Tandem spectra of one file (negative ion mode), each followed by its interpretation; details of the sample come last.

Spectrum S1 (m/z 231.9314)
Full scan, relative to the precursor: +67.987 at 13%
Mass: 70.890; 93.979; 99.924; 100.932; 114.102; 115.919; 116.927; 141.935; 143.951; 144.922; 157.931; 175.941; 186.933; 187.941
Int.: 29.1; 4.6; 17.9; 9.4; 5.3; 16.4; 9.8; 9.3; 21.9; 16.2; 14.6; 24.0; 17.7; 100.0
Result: Reads as inorganic or metal-containing ion. Elutes at 15.2 min. Energy setting: 21.5.

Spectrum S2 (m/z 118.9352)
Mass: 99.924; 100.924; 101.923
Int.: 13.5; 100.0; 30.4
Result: Reads as inorganic or metal-containing ion. This scan alone may not settle the call. The spectrum may be mixed. Elutes at 15.2 min. Energy setting: 21.5.

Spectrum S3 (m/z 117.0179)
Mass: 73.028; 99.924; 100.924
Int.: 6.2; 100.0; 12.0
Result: Reads as inorganic or metal-containing ion. The spectrum may be mixed. Elutes at 15.2 min. Energy setting: 21.5.

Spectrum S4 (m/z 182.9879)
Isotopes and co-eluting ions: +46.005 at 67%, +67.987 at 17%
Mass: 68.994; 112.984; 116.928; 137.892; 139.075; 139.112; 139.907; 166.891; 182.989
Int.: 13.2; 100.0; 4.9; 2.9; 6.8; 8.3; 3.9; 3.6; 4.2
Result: Reads as inorganic or metal-containing ion. Elutes at 15.2 min. Energy setting: 21.5.

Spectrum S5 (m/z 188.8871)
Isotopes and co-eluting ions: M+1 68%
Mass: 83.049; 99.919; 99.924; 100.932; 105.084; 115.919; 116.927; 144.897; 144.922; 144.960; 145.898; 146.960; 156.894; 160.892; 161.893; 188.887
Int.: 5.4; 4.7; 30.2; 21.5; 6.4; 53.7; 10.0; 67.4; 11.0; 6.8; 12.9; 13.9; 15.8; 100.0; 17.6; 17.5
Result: Reads as inorganic or metal-containing ion. Elutes at 15.2 min. Energy setting: 21.5.

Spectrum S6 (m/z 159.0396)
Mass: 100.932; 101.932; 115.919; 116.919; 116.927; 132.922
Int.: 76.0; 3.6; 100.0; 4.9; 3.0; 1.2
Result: Reads as inorganic or metal-containing ion. The spectrum may be mixed. Elutes at 15.2 min. Energy setting: 21.5.

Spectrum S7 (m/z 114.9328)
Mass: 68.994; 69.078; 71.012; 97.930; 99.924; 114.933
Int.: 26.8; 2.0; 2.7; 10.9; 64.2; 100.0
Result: Reads as inorganic or metal-containing ion. This scan alone may not settle the call. Elutes at 15.2 min. Energy setting: 21.5.

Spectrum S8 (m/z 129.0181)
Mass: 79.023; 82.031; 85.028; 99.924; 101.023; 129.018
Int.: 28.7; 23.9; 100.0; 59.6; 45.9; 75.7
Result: Mass differences fit CO to 101.023, CO2 to 85.028. The spectrum may be mixed. Elutes at 15.3 min. Energy setting: 21.5.

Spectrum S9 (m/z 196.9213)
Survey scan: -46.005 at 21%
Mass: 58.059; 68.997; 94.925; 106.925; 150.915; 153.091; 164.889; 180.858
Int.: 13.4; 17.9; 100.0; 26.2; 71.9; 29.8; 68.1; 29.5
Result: Reads as inorganic or metal-containing ion. Elutes at 15.3 min. Energy setting: 21.5.

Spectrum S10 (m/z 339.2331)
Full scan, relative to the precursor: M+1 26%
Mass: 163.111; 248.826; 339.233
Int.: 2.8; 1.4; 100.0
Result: [M-H]- of C23H32O2, probably 2,2`-Methylenebis(6-tert-butyl-p-cresol), Cc1cc(Cc2cc(C)cc(C(C)(C)C)c2O)c(O)c(C(C)(C)C)c1. Elutes at 15.3 min. Energy setting: 21.5.

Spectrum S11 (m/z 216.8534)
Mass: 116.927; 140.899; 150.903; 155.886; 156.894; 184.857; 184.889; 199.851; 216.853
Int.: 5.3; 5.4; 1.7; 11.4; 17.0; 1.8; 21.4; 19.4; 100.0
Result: Reads as inorganic or metal-containing ion. Elutes at 15.3 min. Energy setting: 21.5.

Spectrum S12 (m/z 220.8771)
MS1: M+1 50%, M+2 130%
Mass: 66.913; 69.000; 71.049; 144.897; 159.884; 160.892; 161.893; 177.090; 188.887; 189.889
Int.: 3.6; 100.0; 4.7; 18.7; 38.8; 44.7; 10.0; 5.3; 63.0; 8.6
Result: Reads as inorganic or metal-containing ion. Elutes at 15.3 min. Energy setting: 21.5.

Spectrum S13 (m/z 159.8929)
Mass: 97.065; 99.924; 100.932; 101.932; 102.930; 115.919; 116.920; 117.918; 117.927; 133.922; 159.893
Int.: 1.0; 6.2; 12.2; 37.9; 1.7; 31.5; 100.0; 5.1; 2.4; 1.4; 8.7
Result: Reads as inorganic or metal-containing ion. The spectrum may be mixed. Elutes at 15.3 min. Energy setting: 21.5.

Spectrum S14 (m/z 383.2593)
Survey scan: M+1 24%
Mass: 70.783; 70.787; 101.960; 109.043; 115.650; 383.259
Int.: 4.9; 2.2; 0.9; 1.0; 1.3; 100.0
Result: Tentative composition C25H35O3-. This scan alone may not settle the call. Elutes at 15.4 min. Energy setting: 21.5.

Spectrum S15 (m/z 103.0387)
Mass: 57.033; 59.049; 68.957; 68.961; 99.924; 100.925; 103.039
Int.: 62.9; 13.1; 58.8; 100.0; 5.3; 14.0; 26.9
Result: Mass differences fit CO2 to 59.049, CH2O2 to 57.033. Elutes at 15.4 min. Energy setting: 21.5.

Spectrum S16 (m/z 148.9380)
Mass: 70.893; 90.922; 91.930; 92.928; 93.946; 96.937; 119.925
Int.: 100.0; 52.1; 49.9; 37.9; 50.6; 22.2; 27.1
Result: Reads as inorganic or metal-containing ion. The spectrum may be mixed. Elutes at 15.4 min. Energy setting: 21.5.

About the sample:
Species: Solanum lycopersicum
Mass spectrometer: Thermo Q Exactive Plus Orbitrap
Sample: strain: Moneymaker; material: roots; method: C30 reversed phase, negative mode; extract: isopropanol/chloroform/methanol lipid extraction; treatment: hypoxia (48 h waterlogging); chromatography: Reversed phase; Thermo Accucore C30 (150 x 2.1mm,2.6um)
Project: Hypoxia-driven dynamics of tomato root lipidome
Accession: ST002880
